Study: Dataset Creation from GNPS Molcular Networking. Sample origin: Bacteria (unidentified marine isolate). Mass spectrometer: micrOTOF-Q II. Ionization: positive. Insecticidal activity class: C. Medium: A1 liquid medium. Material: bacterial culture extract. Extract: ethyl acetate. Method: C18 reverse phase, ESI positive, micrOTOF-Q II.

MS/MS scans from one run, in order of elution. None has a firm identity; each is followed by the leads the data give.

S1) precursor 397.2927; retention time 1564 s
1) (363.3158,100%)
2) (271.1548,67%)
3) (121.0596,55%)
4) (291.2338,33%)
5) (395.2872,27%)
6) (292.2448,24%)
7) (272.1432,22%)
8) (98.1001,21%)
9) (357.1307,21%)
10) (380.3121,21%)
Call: Best ion formula, uncertain: C23H41O5+. Another ion of the same compound would help confirm this. Much of the strong signal is not assigned to this ion.

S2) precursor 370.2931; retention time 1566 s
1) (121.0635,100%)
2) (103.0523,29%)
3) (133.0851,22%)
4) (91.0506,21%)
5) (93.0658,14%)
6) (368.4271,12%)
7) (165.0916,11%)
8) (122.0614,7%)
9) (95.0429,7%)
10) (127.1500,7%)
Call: Ion C21H40NO4+, likely [M+NH4]+ of C21H36O4; structure open. (p = 0.80).
Peaks: 103.0523 = C8H7+; 121.0635 = C8H9O+; 165.0916 = C10H13O2+
Candidates for C21H36O4 [M+NH4]+, with the chance of each: CCCCCCC(C)(C)c1ccc(OCCOCCOCCO)cc1 0.16; none of these 0.84

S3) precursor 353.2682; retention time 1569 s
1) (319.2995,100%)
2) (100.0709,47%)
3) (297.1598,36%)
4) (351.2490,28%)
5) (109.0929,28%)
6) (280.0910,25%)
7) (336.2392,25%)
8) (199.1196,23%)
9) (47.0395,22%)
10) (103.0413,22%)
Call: Best ion formula, uncertain: C21H37O4+. Another ion of the same compound would help confirm this. Much of the strong signal is not assigned to this ion.

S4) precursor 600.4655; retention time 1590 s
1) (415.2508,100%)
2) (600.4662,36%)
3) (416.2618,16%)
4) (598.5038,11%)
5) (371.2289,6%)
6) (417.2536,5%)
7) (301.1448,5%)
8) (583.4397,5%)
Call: Tentatively Polidocanol, CCCCCCCCCCCCOCCOCCOCCOCCOCCOCCOCCOCCOCCO or a related isomer (C30H62O10, [M+NH4]+). (p = 0.59).
Peaks: 371.2289 = C16H35O9+; 415.2508 = C18H39O10+; 583.4397 = C30H63O10+ (NH3 lost); 600.4662 = precursor
Candidates for C30H62O10 [M+NH4]+, with the chance of each: Polidocanol, CCCCCCCCCCCCOCCOCCOCCOCCOCCOCCOCCOCCOCCO 0.28; CCCCCCCCCCC(C)OCCOCCOCCOCCOCCOCCOCCOCCOCCO (in silico) 0.06; none of these 0.66

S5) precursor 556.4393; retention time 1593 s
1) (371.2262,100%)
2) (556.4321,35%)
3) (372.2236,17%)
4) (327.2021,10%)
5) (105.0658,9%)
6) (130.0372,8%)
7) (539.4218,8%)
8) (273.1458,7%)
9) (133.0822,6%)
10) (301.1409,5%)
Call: Best ion formula, uncertain: C28H62NO9+. (p = 0.56).
Peaks: 327.2021 = C14H31O8+; 371.2262 = C16H35O9+; 372.2236 = C15H34NO9+
Candidates for C28H58O9 [M+NH4]+, with the chance of each: Octaethylene glycol monododecyl ether, CCCCCCCCCCCCOCCOCCOCCOCCOCCOCCOCCOCCO 0.47; none of these 0.53

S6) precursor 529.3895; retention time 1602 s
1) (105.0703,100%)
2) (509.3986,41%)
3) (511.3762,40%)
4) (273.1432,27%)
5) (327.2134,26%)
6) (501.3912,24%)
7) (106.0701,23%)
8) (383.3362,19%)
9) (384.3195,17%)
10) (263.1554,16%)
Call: Losses from the precursor: H2O to 511.3762, CO to 501.3912. No confident formula. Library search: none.

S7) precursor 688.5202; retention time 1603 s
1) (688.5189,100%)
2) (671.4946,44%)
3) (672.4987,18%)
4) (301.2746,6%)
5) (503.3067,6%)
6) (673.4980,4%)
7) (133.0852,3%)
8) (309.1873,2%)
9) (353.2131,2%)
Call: Ion C34H74NO12+, likely [M+NH4]+ of C34H70O12; structure open. (p = 0.79).
Peaks: 133.0852 = C6H13O3+; 309.1873 = C14H29O7+; 503.3067 = C22H47O12+; 671.4946 = C34H71O12+ (NH3 lost); 688.5189 = precursor
Candidates for C34H70O12 [M+NH4]+, with the chance of each: CCCCCCCCCCCCOCCOCCOCCOCCOCCOCCOCCOCCOCCOCCOCCO 0.49; none of these 0.51

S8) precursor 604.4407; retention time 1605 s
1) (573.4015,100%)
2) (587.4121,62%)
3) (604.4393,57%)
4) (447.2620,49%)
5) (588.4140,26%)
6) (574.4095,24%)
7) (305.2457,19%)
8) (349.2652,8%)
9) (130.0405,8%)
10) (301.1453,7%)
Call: Best ion formula, uncertain: C32H62NO9+. A better scan would help confirm this. (p = 0.85).
Peaks: 305.2457 = C20H33O2+; 447.2620 = C22H39O9+; 573.4015 = C31H57O9+ (CH5N lost); 587.4121 = C32H59O9+ (NH3 lost); 604.4393 = precursor

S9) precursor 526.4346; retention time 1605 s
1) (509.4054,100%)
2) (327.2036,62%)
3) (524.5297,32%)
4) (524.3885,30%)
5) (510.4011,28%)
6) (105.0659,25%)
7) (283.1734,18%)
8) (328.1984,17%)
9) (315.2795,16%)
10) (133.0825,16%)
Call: Losses from the precursor: NH3 to 509.4054. No confident formula. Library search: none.

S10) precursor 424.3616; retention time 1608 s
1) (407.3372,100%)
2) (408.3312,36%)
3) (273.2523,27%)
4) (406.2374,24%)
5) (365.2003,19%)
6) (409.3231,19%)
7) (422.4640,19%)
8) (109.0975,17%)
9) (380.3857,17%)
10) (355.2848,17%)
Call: No confident formula. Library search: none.

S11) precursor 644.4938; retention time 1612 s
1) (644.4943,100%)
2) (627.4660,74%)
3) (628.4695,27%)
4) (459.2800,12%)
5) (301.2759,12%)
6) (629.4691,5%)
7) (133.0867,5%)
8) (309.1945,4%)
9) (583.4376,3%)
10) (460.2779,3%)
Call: Ion C32H70NO11+, likely [M+NH4]+ of C32H66O11; structure open. (p = 0.77).
Peaks: 133.0867 = C6H13O3+; 459.2800 = C20H43O11+; 460.2779 = C19H42NO11+; 583.4376 = C30H63O10+ (C2H7NO lost); 627.4660 = C32H67O11+ (NH3 lost); 644.4943 = precursor
Candidates for C32H66O11 [M+NH4]+, with the chance of each: CCCCCCCCCCCCOCCOCCOCCOCCOCCOCCOCCOCCOCCOCCO 0.49; none of these 0.51

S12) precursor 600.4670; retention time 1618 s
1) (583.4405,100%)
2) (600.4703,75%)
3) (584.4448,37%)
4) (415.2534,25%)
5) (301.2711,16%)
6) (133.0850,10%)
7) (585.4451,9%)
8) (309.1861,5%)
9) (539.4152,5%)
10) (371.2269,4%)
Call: Tentatively Polidocanol, CCCCCCCCCCCCOCCOCCOCCOCCOCCOCCOCCOCCOCCO or a related isomer (C30H62O10, [M+NH4]+). (p = 0.55).
Peaks: 133.0850 = C6H13O3+; 301.2711 = C18H37O3+; 371.2269 = C16H35O9+; 415.2534 = C18H39O10+; 539.4152 = C28H59O9+ (C2H7NO lost); 583.4405 = C30H63O10+ (NH3 lost); 600.4703 = precursor
Candidates for C30H62O10 [M+NH4]+, with the chance of each: Polidocanol, CCCCCCCCCCCCOCCOCCOCCOCCOCCOCCOCCOCCOCCO 0.55; none of these 0.45

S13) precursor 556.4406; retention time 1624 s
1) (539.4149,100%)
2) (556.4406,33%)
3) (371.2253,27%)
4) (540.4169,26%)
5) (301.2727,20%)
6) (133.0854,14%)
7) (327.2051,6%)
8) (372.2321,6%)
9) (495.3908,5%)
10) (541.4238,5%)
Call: Tentatively Octaethylene glycol monododecyl ether, CCCCCCCCCCCCOCCOCCOCCOCCOCCOCCOCCOCCO or a related isomer (C28H58O9, [M+NH4]+). Likely class: Organooxygen compounds. (p = 0.69).
Peaks: 133.0854 = C6H13O3+; 301.2727 = C18H37O3+; 371.2253 = C16H35O9+; 495.3908 = C26H55O8+ (C2H7NO lost); 539.4149 = C28H59O9+ (NH3 lost); 556.4406 = precursor
Candidates for C28H58O9 [M+NH4]+, with the chance of each: Octaethylene glycol monododecyl ether, CCCCCCCCCCCCOCCOCCOCCOCCOCCOCCOCCOCCO 0.69; none of these 0.31

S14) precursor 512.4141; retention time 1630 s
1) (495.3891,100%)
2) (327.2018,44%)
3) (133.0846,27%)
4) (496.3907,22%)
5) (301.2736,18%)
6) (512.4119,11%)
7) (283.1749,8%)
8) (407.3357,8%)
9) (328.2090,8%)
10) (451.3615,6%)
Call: Tentatively Dodecylheptaglycol, CCCCCCCCCCCCOCCOCCOCCOCCOCCOCCOCCO or a related isomer (C26H54O8, [M+NH4]+). (p = 0.60).
Peaks: 133.0846 = C6H13O3+; 283.1749 = C12H27O7+; 327.2018 = C14H31O8+; 407.3357 = C22H47O6+; 451.3615 = C24H51O7+ (C2H7NO lost); 495.3891 = C26H55O8+ (NH3 lost); 512.4119 = precursor
Candidates for C26H54O8 [M+NH4]+, with the chance of each: Dodecylheptaglycol, CCCCCCCCCCCCOCCOCCOCCOCCOCCOCCOCCO 0.60; none of these 0.40

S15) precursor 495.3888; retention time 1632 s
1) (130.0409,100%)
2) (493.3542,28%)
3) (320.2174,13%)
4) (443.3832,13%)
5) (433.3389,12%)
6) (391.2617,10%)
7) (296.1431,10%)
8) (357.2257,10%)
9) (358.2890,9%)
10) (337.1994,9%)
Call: Best ion formula, uncertain: C26H55O8+. A better scan would help confirm this. (p = 0.72).
Candidates for C26H54O8 [M+H]+, with the chance of each: Dodecylheptaglycol, CCCCCCCCCCCCOCCOCCOCCOCCOCCOCCOCCO 0.24; CCCCCCCCCCCCC(O)COCCOCCOCCOCCOCCOCCO 0.03; CCCCCCCC(CCCC)OCCOCCOCCOCCOCCOCCOCCO 0.03; none of these 0.70

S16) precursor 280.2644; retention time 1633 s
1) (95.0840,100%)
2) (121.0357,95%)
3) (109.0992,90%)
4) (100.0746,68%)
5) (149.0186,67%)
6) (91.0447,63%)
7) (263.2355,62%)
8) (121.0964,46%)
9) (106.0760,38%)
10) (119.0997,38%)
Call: Best ion formula, uncertain: C18H34NO+. Much of the strong signal is not assigned to this ion.

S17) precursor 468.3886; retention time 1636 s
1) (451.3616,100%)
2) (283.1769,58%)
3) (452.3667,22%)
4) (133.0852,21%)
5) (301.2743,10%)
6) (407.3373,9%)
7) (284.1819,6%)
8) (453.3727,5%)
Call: Tentatively Hexaethylene glycol monododecyl ether, CCCCCCCCCCCCOCCOCCOCCOCCOCCOCCO or a related isomer (C24H50O7, [M+NH4]+). (p = 0.68).
Peaks: 283.1769 = C12H27O7+; 407.3373 = C22H47O6+ (C2H7NO lost); 451.3616 = C24H51O7+ (NH3 lost)
Candidates for C24H50O7 [M+NH4]+, with the chance of each: Hexaethylene glycol monododecyl ether, CCCCCCCCCCCCOCCOCCOCCOCCOCCOCCO 0.68; none of these 0.32

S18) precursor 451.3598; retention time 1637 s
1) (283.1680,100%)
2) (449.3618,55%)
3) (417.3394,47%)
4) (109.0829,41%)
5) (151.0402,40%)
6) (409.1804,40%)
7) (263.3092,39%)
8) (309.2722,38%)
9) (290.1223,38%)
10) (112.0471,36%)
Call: Best ion formula, uncertain: C24H51O7+. A better scan would help confirm this. Much of the strong signal is not assigned to this ion.

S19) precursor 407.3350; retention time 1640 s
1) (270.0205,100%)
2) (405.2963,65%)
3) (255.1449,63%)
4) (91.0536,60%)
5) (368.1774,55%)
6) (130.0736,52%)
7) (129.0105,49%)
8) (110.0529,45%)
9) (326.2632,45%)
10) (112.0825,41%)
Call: Best ion formula, uncertain: C22H47O6+. Another ion of the same compound would help confirm this. Much of the strong signal is not assigned to this ion.

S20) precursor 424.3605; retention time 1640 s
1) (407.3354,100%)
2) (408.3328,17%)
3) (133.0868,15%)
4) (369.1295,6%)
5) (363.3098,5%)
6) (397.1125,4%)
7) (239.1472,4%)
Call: Tentatively Laureth-5, CCCCCCCCCCCCOCCOCCOCCOCCOCCO or a related isomer (C22H46O6, [M+NH4]+). Likely class: Organooxygen compounds. (p = 0.65).
Peaks: 239.1472 = C10H23O6+; 363.3098 = C20H43O5+ (C2H7NO lost); 407.3354 = C22H47O6+ (NH3 lost); 408.3328 = C21H46NO6+ (CH4 lost)
Candidates for C22H46O6 [M+NH4]+, with the chance of each: Laureth-5, CCCCCCCCCCCCOCCOCCOCCOCCOCCO 0.65; CC(C)CCCCCCCCCOCCOCCOCCOCCOCCO 0.04; CCCCCC(C)CCCCCOCCOCCOCCOCCOCCO 0.03; CCCCCCC(C)CCCCOCCOCCOCCOCCOCCO 0.03; none of these 0.25

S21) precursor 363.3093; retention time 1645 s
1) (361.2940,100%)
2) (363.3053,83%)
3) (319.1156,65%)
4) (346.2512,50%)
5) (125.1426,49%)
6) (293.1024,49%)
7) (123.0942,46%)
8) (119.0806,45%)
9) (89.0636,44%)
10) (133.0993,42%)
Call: Composition C20H43O5+; not identified further. Another ion of the same compound would help confirm this. Much of the strong signal is not assigned to this ion.

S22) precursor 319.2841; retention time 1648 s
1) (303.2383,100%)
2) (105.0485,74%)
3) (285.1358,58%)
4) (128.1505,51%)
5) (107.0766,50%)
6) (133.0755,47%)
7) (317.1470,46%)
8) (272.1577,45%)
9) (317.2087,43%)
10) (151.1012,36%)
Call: Best ion formula, uncertain: C18H39O4+. A better scan would help confirm this. Much of the strong signal is not assigned to this ion.

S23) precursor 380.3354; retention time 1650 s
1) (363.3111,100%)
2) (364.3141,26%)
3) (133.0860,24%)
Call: Likely 3,6,9,12-Tetraoxatetracosan-1-ol, CCCCCCCCCCCCOCCOCCOCCOCCO or a close isomer (C20H42O5, [M+NH4]+). (p = 0.84).
Peaks: 363.3111 = C20H43O5+ (NH3 lost)
Candidates for C20H42O5 [M+NH4]+, with the chance of each: 3,6,9,12-Tetraoxatetracosan-1-ol, CCCCCCCCCCCCOCCOCCOCCOCCO 0.84; none of these 0.16

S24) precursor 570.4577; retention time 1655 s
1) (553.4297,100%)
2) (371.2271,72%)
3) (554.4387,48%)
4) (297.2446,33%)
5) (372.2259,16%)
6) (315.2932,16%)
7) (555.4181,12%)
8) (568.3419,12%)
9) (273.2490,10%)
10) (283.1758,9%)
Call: Best ion formula, uncertain: C29H64NO9+. Likely class: Organooxygen compounds. (p = 0.82).
Peaks: 283.1758 = C12H27O7+; 371.2271 = C16H35O9+; 553.4297 = C29H61O9+ (NH3 lost)

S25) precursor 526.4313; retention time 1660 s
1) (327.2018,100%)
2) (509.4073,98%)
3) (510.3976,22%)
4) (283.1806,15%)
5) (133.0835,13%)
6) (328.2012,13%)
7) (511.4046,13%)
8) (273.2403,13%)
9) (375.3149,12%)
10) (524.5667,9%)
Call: Best ion formula, uncertain: C27H60NO8+. A better scan would help confirm this. (p = 0.72).
Peaks: 273.2403 = C16H33O3+; 327.2018 = C14H31O8+; 509.4073 = C27H57O8+ (NH3 lost); 510.3976 = C26H56NO8+ (CH4 lost)

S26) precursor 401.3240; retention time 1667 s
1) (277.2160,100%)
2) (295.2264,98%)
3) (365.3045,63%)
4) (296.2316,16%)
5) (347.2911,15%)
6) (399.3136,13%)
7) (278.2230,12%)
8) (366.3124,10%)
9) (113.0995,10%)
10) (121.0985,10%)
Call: Losses from the precursor: 3 H2O to 347.2911. No confident formula. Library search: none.

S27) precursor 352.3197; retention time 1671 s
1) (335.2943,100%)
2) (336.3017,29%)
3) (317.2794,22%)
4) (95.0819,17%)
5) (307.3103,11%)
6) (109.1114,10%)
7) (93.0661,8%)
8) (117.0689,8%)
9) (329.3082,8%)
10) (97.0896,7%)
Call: Best ion formula, uncertain: C22H42NO2+. (p = 0.59).
Peaks: 117.0689 = C9H9+; 317.2794 = C22H37O+ (H2O + NH3 lost); 335.2943 = C22H39O2+ (NH3 lost)

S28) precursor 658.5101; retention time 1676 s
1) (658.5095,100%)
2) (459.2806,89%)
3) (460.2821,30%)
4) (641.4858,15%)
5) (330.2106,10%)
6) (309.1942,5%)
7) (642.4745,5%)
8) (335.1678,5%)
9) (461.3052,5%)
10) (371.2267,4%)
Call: Best ion formula, uncertain: C33H72NO11+. The call may need more than this one scan. (p = 0.62).
Peaks: 335.1678 = C15H27O8+; 371.2267 = C16H35O9+; 459.2806 = C20H43O11+; 641.4858 = C33H69O11+ (NH3 lost); 642.4745 = C32H68NO11+ (CH4 lost); 658.5095 = precursor
Candidates for C33H68O11 [M+NH4]+, with the chance of each: C13-Alcohol-10-ethoxylate, CCCCCCCCCCCCCOCCOCCOCCOCCOCCOCCOCCOCCOCCOCCO 0.22; CC(C)CCCCCCCCCCOCCOCCOCCOCCOCCOCCOCCOCCOCCOCCO 0.06; none of these 0.72

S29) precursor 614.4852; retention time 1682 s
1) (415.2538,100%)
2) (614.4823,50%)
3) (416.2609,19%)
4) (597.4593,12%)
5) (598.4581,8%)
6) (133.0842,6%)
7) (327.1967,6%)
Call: Losses from the precursor: NH3 to 597.4593. Candidate ion formulas, none certain: C37H64N3O4+ (91% of fragment height). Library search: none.

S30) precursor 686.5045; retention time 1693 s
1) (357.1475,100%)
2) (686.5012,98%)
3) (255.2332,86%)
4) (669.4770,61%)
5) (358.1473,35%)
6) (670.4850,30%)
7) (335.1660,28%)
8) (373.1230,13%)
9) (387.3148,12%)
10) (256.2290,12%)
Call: Losses from the precursor: NH3 to 669.4770. Candidate ion formulas, none certain: C38H73NO7P+ (91% of fragment height). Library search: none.

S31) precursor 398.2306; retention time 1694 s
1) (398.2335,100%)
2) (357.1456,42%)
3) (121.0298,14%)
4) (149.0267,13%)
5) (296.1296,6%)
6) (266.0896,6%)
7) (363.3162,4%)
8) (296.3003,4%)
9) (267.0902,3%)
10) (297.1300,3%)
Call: Best ion formula, uncertain: C24H32NO4+.

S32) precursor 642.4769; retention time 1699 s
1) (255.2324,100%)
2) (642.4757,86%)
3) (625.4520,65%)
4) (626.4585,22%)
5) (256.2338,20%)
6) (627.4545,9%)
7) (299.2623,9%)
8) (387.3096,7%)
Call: Tentatively CCCCCCCCCCCCCC(=O)OCCOCCOCCOCCOCCOCCOCCOCCOCCO or a related isomer (C32H64O11, [M+NH4]+). (p = 0.62).
Peaks: 255.2324 = C16H31O2+; 625.4520 = C32H65O11+ (NH3 lost); 642.4757 = precursor
Candidates for C32H64O11 [M+NH4]+, with the chance of each: CCCCCCCCCCCCCC(=O)OCCOCCOCCOCCOCCOCCOCCOCCOCCO 0.62; none of these 0.38

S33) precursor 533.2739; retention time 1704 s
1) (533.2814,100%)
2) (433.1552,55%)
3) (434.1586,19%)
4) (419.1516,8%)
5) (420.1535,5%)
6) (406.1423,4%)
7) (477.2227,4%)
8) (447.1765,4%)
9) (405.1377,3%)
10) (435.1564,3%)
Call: [M+H]+ of C35H36N2O3; best candidate, uncertain: 2-Anilino-3-methyl-6-(dibutylamino)fluoran, CCCCN(CCCC)c1ccc2c(c1)Oc1cc(C)c(Nc3ccccc3)cc1C21OC(=O)c2ccccc21. Likely class: Benzopyrans. (p = 0.59).
Peaks: 406.1423 = C27H20NO3+; 420.1535 = C28H22NO3+; 433.1552 = C28H21N2O3+; 533.2814 = precursor
Candidates for C35H36N2O3 [M+H]+, with the chance of each: 2-Anilino-3-methyl-6-(dibutylamino)fluoran, CCCCN(CCCC)c1ccc2c(c1)Oc1cc(C)c(Nc3ccccc3)cc1C21OC(=O)c2ccccc21 0.59; none of these 0.41

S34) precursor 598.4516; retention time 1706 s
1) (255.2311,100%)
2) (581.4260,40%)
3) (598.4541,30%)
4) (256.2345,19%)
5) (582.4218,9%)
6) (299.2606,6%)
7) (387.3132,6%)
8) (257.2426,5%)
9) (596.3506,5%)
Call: Tentatively CCCCCCCCCCCCCC(=O)OCCOCCOCCOCCOCCOCCOCCOCCO or a related isomer (C30H60O10, [M+NH4]+). (p = 0.67).
Peaks: 255.2311 = C16H31O2+; 581.4260 = C30H61O10+ (NH3 lost); 582.4218 = C29H60NO10+ (CH4 lost); 598.4541 = precursor
Candidates for C30H60O10 [M+NH4]+, with the chance of each: CCCCCCCCCCCCCC(=O)OCCOCCOCCOCCOCCOCCOCCOCCO 0.67; none of these 0.33
